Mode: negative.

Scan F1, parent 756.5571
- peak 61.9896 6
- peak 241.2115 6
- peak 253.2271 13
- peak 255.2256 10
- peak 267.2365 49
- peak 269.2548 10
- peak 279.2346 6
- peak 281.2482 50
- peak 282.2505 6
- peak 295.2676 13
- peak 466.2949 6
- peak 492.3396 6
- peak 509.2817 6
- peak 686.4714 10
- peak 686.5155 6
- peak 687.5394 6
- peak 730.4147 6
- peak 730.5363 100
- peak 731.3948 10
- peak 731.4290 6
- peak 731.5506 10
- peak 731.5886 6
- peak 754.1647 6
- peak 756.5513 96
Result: Best ion formula, uncertain: C42H79NO8P-. Eluted at 37 s.

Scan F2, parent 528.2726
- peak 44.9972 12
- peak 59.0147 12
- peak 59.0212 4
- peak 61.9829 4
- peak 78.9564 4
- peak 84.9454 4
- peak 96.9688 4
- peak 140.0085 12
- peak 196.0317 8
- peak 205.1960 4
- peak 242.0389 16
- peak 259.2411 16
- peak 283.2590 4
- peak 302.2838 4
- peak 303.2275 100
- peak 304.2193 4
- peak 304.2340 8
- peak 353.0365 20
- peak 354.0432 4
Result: Likely formula C24H46NO8P ([M+Na-2H]-, ion C24H44NNaO8P-). This ion alone may not settle the call. Eluted at 39 s.

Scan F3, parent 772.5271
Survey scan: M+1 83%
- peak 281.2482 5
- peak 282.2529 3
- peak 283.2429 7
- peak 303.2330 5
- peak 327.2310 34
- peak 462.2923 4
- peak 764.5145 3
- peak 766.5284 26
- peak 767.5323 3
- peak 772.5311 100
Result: Best ion formula, uncertain: C45H75NO7P-. Eluted at 35 s.

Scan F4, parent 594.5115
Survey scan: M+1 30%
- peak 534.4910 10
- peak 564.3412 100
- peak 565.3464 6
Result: Best ion formula, uncertain: C36H68NO5-. This ion alone may not settle the call. Some main peaks are unassigned, so the spectrum may be mixed. Eluted at 31 s.

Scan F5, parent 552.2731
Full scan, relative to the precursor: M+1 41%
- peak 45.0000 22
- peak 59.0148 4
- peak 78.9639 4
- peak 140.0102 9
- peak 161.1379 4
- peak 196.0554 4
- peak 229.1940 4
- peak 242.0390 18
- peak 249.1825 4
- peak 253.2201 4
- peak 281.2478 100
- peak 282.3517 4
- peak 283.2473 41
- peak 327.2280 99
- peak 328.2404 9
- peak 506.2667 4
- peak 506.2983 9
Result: Formula candidates: C27H42N3O7S-, score 0.09. Eluted at 39 s.

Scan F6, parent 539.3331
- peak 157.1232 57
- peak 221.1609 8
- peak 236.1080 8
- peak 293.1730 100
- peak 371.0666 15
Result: Formula candidates: C28H47N2O8-, score 0.09. Eluted at 46 s.

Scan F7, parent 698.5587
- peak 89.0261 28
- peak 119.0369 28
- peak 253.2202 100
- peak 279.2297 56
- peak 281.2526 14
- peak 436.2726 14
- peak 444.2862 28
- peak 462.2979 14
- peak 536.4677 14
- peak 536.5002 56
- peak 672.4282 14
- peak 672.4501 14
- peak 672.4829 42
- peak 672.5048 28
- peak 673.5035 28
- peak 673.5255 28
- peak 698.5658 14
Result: Best ion formula, uncertain: C40H76NO8-. Eluted at 43 s.

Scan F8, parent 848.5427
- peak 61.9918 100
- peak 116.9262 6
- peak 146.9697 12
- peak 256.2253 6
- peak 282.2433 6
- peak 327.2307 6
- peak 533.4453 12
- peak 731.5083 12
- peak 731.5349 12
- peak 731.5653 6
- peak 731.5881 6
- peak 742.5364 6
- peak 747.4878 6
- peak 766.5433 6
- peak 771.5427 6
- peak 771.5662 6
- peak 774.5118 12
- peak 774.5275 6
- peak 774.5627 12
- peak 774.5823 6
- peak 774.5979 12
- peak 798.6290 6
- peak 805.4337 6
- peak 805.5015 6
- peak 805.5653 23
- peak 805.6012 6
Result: Best ion formula, uncertain: C47H79NO10P-. Eluted at 41 s.

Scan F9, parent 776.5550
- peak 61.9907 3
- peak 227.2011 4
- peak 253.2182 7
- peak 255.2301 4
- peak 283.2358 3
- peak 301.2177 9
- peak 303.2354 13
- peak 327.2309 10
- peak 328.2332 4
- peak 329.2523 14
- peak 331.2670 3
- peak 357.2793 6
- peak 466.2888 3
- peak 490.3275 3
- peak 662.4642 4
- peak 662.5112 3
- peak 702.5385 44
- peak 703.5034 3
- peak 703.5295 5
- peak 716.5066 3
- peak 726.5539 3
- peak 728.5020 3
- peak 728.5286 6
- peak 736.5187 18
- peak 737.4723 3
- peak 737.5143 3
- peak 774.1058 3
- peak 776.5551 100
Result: Best ion formula, uncertain: C45H77NO7P-. The selected precursor is its M+2 isotope peak. Eluted at 37 s.

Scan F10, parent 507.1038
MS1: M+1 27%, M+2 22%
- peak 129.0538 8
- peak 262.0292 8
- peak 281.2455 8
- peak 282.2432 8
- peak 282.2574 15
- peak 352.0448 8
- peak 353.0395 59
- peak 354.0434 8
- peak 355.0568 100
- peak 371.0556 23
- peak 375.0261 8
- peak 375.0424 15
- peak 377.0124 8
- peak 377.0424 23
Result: Formula candidates: C25H19N2O10-, score 0.12. Eluted at 50 s.

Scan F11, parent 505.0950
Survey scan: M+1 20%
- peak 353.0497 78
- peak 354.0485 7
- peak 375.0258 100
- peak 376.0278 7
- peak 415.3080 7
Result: Formula candidates: C18H21N2O15-, score 0.19. Eluted at 51 s.

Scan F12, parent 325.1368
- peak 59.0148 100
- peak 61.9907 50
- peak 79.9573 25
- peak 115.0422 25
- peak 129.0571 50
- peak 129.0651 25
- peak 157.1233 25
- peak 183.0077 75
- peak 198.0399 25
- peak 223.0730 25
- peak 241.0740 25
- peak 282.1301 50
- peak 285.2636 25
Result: Mass differences fit HNCO to 282.1301. Fragments with one fitting formula: 59.0148 C2H3O2-. The spectrum may be mixed. Eluted at 48 s.

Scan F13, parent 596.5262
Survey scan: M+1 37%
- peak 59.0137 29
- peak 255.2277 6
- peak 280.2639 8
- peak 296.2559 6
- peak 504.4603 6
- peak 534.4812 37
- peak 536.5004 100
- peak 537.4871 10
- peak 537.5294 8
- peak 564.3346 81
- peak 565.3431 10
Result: Likely the lipid Cer 34:1;O2 (C34H67NO3, [M+CH3COO]-). Eluted at 31 s.

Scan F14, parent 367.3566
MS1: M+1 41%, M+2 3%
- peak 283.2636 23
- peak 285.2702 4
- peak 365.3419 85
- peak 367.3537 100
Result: Best ion formula, uncertain: C24H47O2-. Eluted at 33 s.

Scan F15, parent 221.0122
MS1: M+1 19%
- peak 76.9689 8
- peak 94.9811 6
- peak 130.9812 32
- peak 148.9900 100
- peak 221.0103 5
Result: Formula candidates: C7H9O6S-, score 0.88. If right, neutral C7H10O6S, [M-H]-. Eluted at 42 s.

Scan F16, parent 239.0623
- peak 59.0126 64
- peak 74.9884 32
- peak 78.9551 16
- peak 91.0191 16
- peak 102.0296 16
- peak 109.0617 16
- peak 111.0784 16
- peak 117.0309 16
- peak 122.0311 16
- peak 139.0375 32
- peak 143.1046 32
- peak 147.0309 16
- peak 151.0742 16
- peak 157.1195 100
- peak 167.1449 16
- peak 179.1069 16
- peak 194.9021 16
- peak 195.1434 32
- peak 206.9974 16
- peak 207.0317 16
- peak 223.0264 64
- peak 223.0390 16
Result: Fragments with one fitting formula: 59.0126 C2H3O2-. The spectrum may be mixed. Eluted at 49 s.

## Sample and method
Organism or sample type: Homo sapiens
Acquired on: ABI Sciex 6600 TripleTOF
Genotype: circLARP2 knockout
Material: Cultured cells
Strain: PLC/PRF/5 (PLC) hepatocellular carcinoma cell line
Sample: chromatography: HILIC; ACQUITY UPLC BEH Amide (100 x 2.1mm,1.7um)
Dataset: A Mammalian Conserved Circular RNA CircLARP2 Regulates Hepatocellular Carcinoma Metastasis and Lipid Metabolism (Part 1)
